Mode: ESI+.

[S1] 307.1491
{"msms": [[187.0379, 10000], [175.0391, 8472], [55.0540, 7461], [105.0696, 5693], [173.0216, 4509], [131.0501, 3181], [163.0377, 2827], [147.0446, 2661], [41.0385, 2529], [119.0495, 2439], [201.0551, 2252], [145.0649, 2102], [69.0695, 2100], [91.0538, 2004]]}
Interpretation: Tentative composition C15H24NaO5+. The call may need more than this one scan. (p = 0.65). Elutes at 566 s.

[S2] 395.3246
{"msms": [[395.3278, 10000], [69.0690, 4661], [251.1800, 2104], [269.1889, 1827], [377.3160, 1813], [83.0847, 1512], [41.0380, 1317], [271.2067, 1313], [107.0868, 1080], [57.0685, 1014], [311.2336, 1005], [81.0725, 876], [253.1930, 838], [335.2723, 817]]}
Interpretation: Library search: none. Formula candidates: C23H43N2O3+ 0.87. The first would be C23H42N2O3 as [M+H]+. If C23H43N2O3+: main product ions: 377.3160 C23H41N2O2+, 83.0847 C6H11+, 69.0690 C5H9+. Precursor loses H2O to 377.3160. Elutes at 566 s.

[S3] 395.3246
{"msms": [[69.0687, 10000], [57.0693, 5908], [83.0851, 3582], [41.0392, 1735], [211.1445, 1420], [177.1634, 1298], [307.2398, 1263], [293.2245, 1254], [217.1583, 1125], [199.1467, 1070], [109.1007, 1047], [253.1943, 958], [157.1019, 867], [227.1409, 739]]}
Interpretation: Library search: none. Formula candidates: C23H43N2O3+ 0.40. Fragments with one fitting formula: 157.1019 C12H13+, 109.1007 C8H13+, 83.0851 C6H11+, 69.0687 C5H9+, 57.0693 C4H9+, 41.0392 C3H5+. Elutes at 566 s.

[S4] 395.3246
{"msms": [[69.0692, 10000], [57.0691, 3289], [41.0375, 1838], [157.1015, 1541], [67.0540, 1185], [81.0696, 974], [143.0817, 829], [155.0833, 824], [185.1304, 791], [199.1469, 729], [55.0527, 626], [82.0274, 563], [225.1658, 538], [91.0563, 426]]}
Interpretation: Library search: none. Formula candidates: C23H43N2O3+ 0.52. The first would be C23H42N2O3 as [M+H]+. If C23H43N2O3+: fragment formulas: 69.0692 C5H9+, 57.0691 C4H9+. Elutes at 566 s.

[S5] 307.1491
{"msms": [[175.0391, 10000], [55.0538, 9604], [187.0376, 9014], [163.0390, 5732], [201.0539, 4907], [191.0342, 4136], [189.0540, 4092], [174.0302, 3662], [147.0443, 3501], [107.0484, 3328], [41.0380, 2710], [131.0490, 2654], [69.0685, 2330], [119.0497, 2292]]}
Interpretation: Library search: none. No confident formula. Fragments with one fitting formula: 55.0538 C4H7+, 41.0380 C3H5+. Elutes at 567 s.

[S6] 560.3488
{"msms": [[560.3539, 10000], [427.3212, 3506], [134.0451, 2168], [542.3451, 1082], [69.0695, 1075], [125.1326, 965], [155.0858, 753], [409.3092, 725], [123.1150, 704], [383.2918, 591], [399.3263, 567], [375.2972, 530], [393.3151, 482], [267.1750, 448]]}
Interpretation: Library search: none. No confident formula. Fragments with one fitting formula: 155.0858 C12H11+, 125.1326 C9H17+, 69.0695 C5H9+. Elutes at 567 s.

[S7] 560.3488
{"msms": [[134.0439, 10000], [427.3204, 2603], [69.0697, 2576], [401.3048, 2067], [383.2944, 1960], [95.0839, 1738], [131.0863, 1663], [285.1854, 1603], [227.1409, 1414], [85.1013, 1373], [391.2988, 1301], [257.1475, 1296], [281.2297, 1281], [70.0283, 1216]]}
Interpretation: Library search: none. No confident formula. Fragments with one fitting formula: 131.0863 C10H11+, 85.1013 C6H13+, 70.0283 C3H4NO+, 69.0697 C5H9+. Elutes at 567 s.

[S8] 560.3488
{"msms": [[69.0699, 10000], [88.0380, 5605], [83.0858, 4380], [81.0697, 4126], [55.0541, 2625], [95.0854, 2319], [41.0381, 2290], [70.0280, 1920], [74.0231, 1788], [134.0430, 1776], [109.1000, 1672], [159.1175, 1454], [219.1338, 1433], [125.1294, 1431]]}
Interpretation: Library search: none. No confident formula. Fragments with one fitting formula: 95.0854 C7H11+, 83.0858 C6H11+, 81.0697 C6H9+, 74.0231 C2H4NO2+, 70.0280 C3H4NO+, 69.0699 C5H9+, 55.0541 C4H7+, 41.0381 C3H5+. Elutes at 567 s.

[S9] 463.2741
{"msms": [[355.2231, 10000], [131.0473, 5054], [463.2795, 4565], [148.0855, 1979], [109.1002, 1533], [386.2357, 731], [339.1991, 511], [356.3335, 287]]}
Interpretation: Tentative composition C29H36FN2O2+. This scan alone may not settle the call. Some main peaks are unassigned, so the spectrum may be mixed. Elutes at 567 s.

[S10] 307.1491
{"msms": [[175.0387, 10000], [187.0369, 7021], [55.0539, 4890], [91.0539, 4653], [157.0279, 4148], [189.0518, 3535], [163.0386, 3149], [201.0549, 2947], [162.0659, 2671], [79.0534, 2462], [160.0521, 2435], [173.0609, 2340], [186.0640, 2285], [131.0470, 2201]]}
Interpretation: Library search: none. No confident formula. Fragments with one fitting formula: 91.0539 C7H7+, 79.0534 C6H7+, 55.0539 C4H7+. Often a marker: 91.0539 (benzyl or tropylium); isomers are possible. Elutes at 568 s.

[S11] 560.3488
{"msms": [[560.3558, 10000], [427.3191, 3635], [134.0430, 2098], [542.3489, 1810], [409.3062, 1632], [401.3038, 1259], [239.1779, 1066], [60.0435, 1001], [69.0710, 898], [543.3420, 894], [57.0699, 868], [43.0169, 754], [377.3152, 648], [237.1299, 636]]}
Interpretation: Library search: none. No confident formula. Fragments with one fitting formula: 60.0435 C2H6NO+, 57.0699 C4H9+, 43.0169 C2H3O+. Elutes at 568 s.

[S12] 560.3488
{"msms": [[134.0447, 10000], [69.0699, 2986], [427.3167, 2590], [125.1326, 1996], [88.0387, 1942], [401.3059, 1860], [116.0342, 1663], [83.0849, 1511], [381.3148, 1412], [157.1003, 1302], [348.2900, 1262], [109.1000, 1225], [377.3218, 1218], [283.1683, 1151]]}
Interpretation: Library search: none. Formula candidates: C34H46N3O4+ 0.08. Fragments with one fitting formula: 157.1003 C12H13+, 125.1326 C9H17+, 116.0342 C4H6NO3+, 88.0387 C3H6NO2+, 83.0849 C6H11+, 69.0699 C5H9+. Elutes at 568 s.

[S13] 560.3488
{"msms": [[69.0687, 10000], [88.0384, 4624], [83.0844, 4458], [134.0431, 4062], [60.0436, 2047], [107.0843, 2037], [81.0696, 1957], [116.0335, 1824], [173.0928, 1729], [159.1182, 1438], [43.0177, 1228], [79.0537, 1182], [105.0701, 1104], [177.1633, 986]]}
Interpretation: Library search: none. No confident formula. Fragments with one fitting formula: 116.0335 C4H6NO3+, 88.0384 C3H6NO2+, 83.0844 C6H11+, 81.0696 C6H9+, 79.0537 C6H7+, 69.0687 C5H9+, 60.0436 C2H6NO+, 43.0177 C2H3O+. Elutes at 569 s.

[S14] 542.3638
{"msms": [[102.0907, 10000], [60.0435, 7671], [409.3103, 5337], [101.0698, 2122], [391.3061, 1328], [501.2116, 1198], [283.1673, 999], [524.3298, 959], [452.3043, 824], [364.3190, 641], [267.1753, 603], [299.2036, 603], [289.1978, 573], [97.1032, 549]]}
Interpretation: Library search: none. No confident formula. Fragments with one fitting formula: 101.0698 C4H9N2O+, 60.0435 C2H6NO+. Elutes at 569 s.

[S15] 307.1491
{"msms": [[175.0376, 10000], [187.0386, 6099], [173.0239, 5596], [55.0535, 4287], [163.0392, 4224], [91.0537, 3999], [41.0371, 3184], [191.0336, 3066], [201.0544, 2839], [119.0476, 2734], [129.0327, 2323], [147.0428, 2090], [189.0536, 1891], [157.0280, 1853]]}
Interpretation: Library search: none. No confident formula. Fragments with one fitting formula: 91.0537 C7H7+, 55.0535 C4H7+. Often a marker: 91.0537 (benzyl or tropylium); isomers are possible. Elutes at 570 s.

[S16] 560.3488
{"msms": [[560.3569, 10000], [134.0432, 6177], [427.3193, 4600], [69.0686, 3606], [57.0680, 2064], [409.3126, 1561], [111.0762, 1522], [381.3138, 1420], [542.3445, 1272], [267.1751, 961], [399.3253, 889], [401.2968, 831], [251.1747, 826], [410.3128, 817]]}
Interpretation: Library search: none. No confident formula. Elutes at 570 s.

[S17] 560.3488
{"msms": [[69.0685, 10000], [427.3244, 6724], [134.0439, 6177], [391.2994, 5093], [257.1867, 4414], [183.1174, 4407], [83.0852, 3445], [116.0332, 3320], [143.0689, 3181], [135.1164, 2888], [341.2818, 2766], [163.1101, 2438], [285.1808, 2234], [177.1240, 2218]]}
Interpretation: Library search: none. No confident formula. Fragments with one fitting formula: 135.1164 C10H15+, 116.0332 C4H6NO3+, 83.0852 C6H11+. Elutes at 570 s.

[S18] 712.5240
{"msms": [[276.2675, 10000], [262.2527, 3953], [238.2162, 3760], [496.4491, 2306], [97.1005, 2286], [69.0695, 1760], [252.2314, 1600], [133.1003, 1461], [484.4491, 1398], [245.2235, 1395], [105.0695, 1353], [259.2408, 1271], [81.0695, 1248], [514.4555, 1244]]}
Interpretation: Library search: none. No confident formula. Fragments with one fitting formula: 133.1003 C10H13+, 105.0695 C8H9+, 97.1005 C7H13+, 81.0695 C6H9+, 69.0695 C5H9+. Elutes at 571 s.

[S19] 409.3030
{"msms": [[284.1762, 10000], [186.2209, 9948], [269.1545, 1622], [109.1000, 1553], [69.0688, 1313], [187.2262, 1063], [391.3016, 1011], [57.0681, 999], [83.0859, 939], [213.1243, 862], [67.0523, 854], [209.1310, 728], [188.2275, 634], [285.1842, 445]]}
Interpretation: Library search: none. No confident formula. Fragments with one fitting formula: 83.0859 C6H11+, 69.0688 C5H9+. Elutes at 571 s.

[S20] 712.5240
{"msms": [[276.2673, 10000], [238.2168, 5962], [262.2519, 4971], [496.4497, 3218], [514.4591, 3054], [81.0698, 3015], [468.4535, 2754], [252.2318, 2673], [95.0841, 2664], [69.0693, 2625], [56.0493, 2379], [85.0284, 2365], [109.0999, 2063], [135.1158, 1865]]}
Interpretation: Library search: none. Formula candidates: C40H75NO7P+ 0.58. The first would be C40H74NO7P as [M+H]+. If C40H75NO7P+: fragments: 276.2673 C19H34N+, 238.2168 C15H28NO+. Elutes at 572 s.

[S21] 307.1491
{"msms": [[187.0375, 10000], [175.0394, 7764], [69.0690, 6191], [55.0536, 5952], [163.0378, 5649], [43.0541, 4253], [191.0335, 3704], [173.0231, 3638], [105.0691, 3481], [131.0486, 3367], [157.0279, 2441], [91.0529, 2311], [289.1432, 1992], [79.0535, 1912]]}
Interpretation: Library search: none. No confident formula. Fragments with one fitting formula: 105.0691 C8H9+, 79.0535 C6H7+, 69.0690 C5H9+, 55.0536 C4H7+, 43.0541 C3H7+. Elutes at 573 s.

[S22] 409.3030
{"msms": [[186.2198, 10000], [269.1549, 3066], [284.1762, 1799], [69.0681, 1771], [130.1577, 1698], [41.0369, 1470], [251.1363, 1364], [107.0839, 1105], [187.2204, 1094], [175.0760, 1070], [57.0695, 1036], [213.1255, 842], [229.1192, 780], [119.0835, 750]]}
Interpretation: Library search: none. No confident formula. Fragments with one fitting formula: 130.1577 C8H20N+, 57.0695 C4H9+. Elutes at 573 s.

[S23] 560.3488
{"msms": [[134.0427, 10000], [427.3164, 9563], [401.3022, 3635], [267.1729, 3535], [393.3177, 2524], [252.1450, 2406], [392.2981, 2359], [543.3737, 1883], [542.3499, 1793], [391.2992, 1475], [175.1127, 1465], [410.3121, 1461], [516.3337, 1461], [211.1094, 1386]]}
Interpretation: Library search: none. No confident formula. Elutes at 573 s.

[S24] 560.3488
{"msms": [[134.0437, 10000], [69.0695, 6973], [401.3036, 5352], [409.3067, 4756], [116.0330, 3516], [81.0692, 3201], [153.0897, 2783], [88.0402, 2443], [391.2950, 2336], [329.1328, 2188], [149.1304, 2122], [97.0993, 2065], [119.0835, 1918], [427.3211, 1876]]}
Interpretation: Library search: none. No confident formula. Fragments with one fitting formula: 116.0330 C4H6NO3+, 88.0402 C3H6NO2+, 81.0692 C6H9+, 69.0695 C5H9+. Elutes at 573 s.

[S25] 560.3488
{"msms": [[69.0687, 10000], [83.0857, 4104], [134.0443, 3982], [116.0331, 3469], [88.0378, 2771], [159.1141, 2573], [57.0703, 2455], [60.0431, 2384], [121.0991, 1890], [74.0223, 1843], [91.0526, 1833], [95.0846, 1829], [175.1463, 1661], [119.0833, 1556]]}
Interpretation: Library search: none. No confident formula. Fragments with one fitting formula: 116.0331 C4H6NO3+, 83.0857 C6H11+, 69.0687 C5H9+, 57.0703 C4H9+. Elutes at 573 s.

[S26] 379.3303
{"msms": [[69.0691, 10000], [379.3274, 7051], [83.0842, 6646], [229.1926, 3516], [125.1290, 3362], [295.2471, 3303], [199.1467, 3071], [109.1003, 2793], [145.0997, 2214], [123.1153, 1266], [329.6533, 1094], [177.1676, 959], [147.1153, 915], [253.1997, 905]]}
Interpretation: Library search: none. No confident formula. Fragments with one fitting formula: 109.1003 C8H13+, 69.0691 C5H9+. Elutes at 573 s.

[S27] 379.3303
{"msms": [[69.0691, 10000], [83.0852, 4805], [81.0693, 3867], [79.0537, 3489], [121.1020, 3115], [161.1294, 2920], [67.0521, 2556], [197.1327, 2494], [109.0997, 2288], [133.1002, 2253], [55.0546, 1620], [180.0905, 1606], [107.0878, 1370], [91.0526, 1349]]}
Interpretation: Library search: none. Formula candidates: C23H43N2O2+ 0.44. Fragments with one fitting formula: 121.1020 C9H13+, 83.0852 C6H11+, 81.0693 C6H9+, 79.0537 C6H7+, 69.0691 C5H9+, 55.0546 C4H7+. Elutes at 574 s.

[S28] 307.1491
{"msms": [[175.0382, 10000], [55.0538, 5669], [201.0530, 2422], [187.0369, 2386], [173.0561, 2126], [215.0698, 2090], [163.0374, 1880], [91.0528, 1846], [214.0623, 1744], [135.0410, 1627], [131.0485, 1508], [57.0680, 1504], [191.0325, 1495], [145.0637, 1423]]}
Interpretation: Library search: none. No confident formula. Fragments with one fitting formula: 55.0538 C4H7+. Elutes at 574 s.

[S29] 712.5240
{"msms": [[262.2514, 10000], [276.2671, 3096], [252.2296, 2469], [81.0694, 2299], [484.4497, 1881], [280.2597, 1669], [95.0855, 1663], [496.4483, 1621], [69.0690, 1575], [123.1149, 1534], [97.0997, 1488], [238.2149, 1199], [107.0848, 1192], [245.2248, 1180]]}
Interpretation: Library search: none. Formula candidates: C38H76NNaO7P+ 0.32. Fragments with one fitting formula: 107.0848 C8H11+, 95.0855 C7H11+, 81.0694 C6H9+, 69.0690 C5H9+. Elutes at 575 s.

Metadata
Species: Penicillium atrosanguineum
Instrument: 6545 Q-TOF LC/MS
Preparation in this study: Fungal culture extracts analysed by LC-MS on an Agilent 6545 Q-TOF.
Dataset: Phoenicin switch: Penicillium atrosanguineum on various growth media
Keywords: Penicillium, atrosanguineum, carbon-sources
